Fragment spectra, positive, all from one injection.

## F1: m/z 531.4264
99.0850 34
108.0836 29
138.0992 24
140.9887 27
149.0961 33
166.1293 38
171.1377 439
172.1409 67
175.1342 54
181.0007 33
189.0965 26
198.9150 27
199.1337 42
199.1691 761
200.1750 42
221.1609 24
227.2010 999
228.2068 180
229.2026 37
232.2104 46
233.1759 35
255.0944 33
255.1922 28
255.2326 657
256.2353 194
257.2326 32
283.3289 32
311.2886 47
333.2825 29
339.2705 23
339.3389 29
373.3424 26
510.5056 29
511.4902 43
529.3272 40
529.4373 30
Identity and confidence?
Best ion formula, uncertain: C30H59O7+. Estimated probability 0.59. RT = 8.8 min.
Ranked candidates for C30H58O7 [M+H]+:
  CCCCCCCCCCCC(=O)OCCOCCOCCOCCOC(=O)CCCCCCCCC 0.48
  none of these 0.52
Fragment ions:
  m/z 171.1377 C10H19O2+
  m/z 199.1337 C11H19O3+
  m/z 199.1691 C12H23O2+
  m/z 227.2010 C14H27O2+
  m/z 255.2326 C16H31O2+

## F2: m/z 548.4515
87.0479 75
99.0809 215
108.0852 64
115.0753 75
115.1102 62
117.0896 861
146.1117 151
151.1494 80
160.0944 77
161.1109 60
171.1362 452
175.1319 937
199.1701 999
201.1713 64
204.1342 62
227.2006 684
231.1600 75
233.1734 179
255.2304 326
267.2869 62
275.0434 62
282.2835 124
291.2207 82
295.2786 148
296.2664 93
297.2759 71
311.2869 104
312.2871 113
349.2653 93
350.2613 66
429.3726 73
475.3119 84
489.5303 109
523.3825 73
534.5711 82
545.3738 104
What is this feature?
Best ion formula, uncertain: C30H62NO7+. This scan alone may not settle the call. Estimated probability 0.81. RT = 8.8 min.
Fragment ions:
  m/z 99.0809 C6H11O+
  m/z 115.0753 C6H11O2+
  m/z 175.1319 C9H19O3+
  m/z 199.1701 C12H23O2+
  m/z 227.2006 C14H27O2+
  m/z 231.1600 C12H23O4+
  m/z 233.1734 C12H25O4+
  m/z 255.2304 C16H31O2+
  m/z 312.2871 C19H38NO2+
  m/z 429.3726 C29H49O2+ loss of CH13NO5

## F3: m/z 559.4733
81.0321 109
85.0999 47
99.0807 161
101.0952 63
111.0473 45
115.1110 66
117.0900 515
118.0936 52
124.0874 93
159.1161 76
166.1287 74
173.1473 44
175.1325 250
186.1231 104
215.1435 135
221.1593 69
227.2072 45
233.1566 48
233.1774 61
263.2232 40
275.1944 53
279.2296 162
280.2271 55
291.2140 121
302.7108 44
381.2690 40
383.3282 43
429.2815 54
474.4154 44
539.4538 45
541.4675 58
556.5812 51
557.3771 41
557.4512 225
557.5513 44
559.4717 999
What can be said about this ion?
Best ion formula, uncertain: C36H63O4+. Estimated probability 0.58. RT = 8.8 min.
Fragment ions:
  m/z 99.0807 C6H11O+
  m/z 101.0952 C6H13O+
  m/z 115.1110 C7H15O+
  m/z 117.0900 C6H13O2+
  m/z 159.1161 C12H15+
  m/z 175.1325 C9H19O3+
  m/z 215.1435 C15H19O+
  m/z 279.2296 C18H31O2+
  m/z 383.3282 C27H43O+ loss of C9H20O3
  m/z 559.4717 C36H63O4+ (precursor)

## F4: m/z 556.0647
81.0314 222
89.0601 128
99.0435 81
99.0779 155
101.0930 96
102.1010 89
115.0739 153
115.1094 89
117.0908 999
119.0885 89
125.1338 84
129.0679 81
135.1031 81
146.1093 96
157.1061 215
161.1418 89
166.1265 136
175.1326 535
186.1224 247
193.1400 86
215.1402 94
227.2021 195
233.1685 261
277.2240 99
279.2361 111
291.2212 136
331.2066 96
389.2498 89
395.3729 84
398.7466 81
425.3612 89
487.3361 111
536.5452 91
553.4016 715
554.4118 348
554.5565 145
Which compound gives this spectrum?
Small ions: 89.0601 C4H9O2+. RT = 8.8 min

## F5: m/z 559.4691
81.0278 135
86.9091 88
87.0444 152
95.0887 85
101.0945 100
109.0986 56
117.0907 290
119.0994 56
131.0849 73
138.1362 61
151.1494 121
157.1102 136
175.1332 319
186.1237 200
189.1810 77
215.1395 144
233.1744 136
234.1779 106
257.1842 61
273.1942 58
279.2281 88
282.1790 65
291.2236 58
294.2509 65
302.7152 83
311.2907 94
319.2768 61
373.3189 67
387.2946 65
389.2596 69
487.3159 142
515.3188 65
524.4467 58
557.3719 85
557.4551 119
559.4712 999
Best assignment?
Best ion formula, uncertain: C36H63O4+. This scan alone may not settle the call. RT = 8.8 min

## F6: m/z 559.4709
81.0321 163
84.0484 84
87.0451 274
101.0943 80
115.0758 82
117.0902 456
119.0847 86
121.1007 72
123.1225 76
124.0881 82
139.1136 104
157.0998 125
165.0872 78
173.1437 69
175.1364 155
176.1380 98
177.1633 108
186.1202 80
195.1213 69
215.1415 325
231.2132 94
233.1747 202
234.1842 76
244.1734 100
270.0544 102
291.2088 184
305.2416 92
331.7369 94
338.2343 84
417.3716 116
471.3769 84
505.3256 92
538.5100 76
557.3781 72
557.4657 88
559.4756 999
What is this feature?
Small ions: 121.1007 C9H13+, 119.0847 C9H11+, 115.0758 C6H11O2+. RT = 8.8 min

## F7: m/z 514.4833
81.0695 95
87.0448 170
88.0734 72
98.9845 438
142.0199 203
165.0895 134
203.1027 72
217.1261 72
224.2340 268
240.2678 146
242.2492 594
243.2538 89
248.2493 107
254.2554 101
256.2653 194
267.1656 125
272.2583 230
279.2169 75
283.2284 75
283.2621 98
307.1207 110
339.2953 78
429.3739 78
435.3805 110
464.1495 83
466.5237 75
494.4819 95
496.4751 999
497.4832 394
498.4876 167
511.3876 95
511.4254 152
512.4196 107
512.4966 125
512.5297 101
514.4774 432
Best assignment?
Ion formula C31H64NO4+; adduct and structure open. This scan alone may not settle the call. RT = 8.8 min

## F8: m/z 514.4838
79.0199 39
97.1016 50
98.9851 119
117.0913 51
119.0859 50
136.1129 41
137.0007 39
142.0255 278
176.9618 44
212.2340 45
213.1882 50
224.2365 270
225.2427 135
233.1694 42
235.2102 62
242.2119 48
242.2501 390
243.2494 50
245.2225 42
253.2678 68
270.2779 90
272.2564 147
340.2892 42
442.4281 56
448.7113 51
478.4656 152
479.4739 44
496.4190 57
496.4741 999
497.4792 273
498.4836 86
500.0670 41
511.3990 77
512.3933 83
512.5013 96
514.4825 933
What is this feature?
Tentatively the lipid Cer 31:0;O3 (C31H63NO4, [M+H]+). This scan alone may not settle the call. Estimated probability 0.60. RT = 8.8 min.
Fragment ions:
  m/z 97.1016 C7H13+
  m/z 117.0913 C6H13O2+
  m/z 119.0859 C9H11+
  m/z 224.2365 C15H30N+
  m/z 242.2119 C14H28NO2+
  m/z 270.2779 C17H36NO+
  m/z 272.2564 C16H34NO2+
  m/z 496.4741 C31H62NO3+ loss of H2O
  m/z 514.4825 C31H64NO4+ (precursor)

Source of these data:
Source: Homo sapiens
Mass spectrometer: maXis
Study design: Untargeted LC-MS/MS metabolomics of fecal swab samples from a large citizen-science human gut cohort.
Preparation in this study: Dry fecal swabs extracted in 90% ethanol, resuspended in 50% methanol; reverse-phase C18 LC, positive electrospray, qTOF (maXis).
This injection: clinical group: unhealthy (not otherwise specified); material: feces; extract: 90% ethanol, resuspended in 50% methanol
Title: AmericanGut3K dataset
